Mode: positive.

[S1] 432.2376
{"ms2": [[105.0700, 1.00, "C8H9+"], [121.0650, 0.28, "C8H9O+"], [119.0857, 0.14, "C9H11+"], [106.0733, 0.12], [69.0338, 0.11, "C4H5O+"], [135.0806, 0.09, "C9H11O+"], [119.0493, 0.09, "C8H7O+"], [97.0649, 0.07, "C6H9O+"], [99.0442, 0.07, "C5H7O2+"], [267.1234, 0.06, "C14H19O5+ (loss of C10H15NO)"], [147.0657, 0.06, "C6H11O4+"], [90.9767, 0.06], [58.0655, 0.06], [375.8513, 0.05], [133.0648, 0.05, "C9H9O+"], [350.7549, 0.05], [122.0683, 0.04], [333.3067, 0.04]]}
Result: Tentative composition C24H34NO6+. RT = 4.6 min

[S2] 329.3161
{"ms2": [[268.2633, 1.00, "C17H34NO+ (loss of C2H7NO)"], [269.2666, 0.20], [329.3159, 0.12, "C19H41N2O2+ (precursor)"]]}
Result: Likely N,N-dimethyl-3-(tetradecanoylamino)propan-1-amine oxide, CCCCCCCCCCCCCC(=O)NCCC[N+](C)(C)[O-] or a close isomer (C19H40N2O2, [M+H]+). Likely class: Fatty Acyls. RT = 4.7 min.
Structure candidates for C19H40N2O2 [M+H]+, most likely first: N,N-dimethyl-3-(tetradecanoylamino)propan-1-amine oxide, CCCCCCCCCCCCCC(=O)NCCC[N+](C)(C)[O-]: 0.72 | something else: 0.28

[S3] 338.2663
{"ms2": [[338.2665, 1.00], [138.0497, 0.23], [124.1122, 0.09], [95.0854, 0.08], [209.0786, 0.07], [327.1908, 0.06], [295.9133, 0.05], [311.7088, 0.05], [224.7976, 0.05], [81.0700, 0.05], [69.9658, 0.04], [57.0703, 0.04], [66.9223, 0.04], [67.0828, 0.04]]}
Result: Composition C18H37NNaO3+; not identified further. Another ion of the same compound would help confirm this. RT = 4.7 min

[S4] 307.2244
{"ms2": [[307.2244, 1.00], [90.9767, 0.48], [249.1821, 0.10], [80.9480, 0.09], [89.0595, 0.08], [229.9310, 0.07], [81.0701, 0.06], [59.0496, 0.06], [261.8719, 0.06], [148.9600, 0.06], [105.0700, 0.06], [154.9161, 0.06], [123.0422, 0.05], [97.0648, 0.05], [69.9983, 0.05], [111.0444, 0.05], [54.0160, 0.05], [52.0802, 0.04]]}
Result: Tentative composition C17H32NaO3+. May be an in-source fragment. RT = 4.8 min

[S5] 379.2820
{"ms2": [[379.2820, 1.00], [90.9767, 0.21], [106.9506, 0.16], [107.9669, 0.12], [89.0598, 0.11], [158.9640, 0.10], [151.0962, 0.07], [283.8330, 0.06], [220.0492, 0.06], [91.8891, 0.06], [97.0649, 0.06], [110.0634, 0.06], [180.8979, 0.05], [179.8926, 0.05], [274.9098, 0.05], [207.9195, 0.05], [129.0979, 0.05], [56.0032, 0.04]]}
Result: By mass alone: 97.0649 C6H9O+, 89.0598 C4H9O2+. Commonly read as 89.0598 (polyethylene glycol unit), though other structures fit. No confident formula. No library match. RT = 4.9 min

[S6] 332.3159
{"ms2": [[332.3159, 1.00, "C19H42NO3+ (precursor)"], [284.2947, 0.29, "C18H38NO+ (loss of CH4O2)"], [122.0813, 0.13, "C4H12NO3+"], [74.0603, 0.10, "C3H8NO+"], [97.0649, 0.09, "C6H9O+"], [57.0703, 0.09, "C4H9+"], [285.2986, 0.08], [71.0858, 0.07, "C5H11+"], [113.0597, 0.07, "C6H9O2+"], [81.0701, 0.07, "C6H9+"], [58.0656, 0.06, "C3H8N+"], [83.0856, 0.06, "C6H11+"], [95.0856, 0.06, "C7H11+"], [135.1171, 0.06, "C10H15+ (loss of C9H27NO3)"], [88.0757, 0.05, "C4H10NO+"], [118.0863, 0.05, "C5H12NO2+"], [149.0598, 0.05], [99.0441, 0.05, "C5H7O2+"]]}
Result: Tentative composition C19H42NO3+. RT = 4.9 min

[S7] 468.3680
{"ms2": [[397.3102, 1.00, "C27H41O2+ (loss of H9NO3)"], [398.3128, 0.33], [415.3203, 0.28, "C27H43O3+ (loss of 2 H2O + NH3)"], [145.1014, 0.17, "C11H13+"], [159.1168, 0.14, "C12H15+"], [416.3237, 0.13], [89.0597, 0.11], [213.1639, 0.10, "C16H21+"], [227.1793, 0.09, "C17H23+"], [107.0855, 0.08, "C8H11+"], [253.1949, 0.08, "C19H25+"], [95.0854, 0.08, "C7H11+"], [109.1013, 0.08, "C8H13+"], [121.1014, 0.07, "C9H13+"], [133.1013, 0.07, "C10H13+"], [173.1328, 0.07, "C13H17+"], [119.0860, 0.07, "C9H11+"], [147.1170, 0.06, "C11H15+"]]}
Result: [M+NH4]+ of C27H46O5, probably trihydroxycholestanoic acid, CC(CCCC(C)C1CCC2C3C(O)CC4CC(O)CCC4(C)C3CC(O)C12C)C(=O)O. Likely class: Steroids and steroid derivatives. RT = 5.0 min.
Structure candidates for C27H46O5 [M+NH4]+, most likely first: trihydroxycholestanoic acid, CC(CCCC(C)C1CCC2C3C(O)CC4CC(O)CCC4(C)C3CC(O)C12C)C(=O)O: 0.76 | CC(CCCC(C)C1CC(O)C2C3C(O)CC4CC(O)CCC4(C)C3CCC12C)C(=O)O: 0.03 | something else: 0.21

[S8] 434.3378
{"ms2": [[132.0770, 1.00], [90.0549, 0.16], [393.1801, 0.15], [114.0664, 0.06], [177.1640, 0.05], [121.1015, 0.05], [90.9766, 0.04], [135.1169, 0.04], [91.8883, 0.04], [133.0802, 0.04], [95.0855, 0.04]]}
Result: Tentative formulas, best first: C25H44N3O3+ (55% of fragment height). Top candidate: [M+H]+ of C25H43N3O3. Under C25H44N3O3+: assigned ions: 177.1640 C13H21+, 132.0770 C4H10N3O2+, 121.1015 C9H13+, 114.0664 C4H8N3O+, 90.0549 C3H8NO2+. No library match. RT = 5.2 min

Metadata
Sample origin: Homo sapiens
Instrument: Q Exactive
Study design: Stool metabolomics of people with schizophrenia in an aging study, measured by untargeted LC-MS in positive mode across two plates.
Clinical group: schizophrenia
Material: stool
Method: positive mode, Q Exactive
Data set: Schizophrenia and aging study
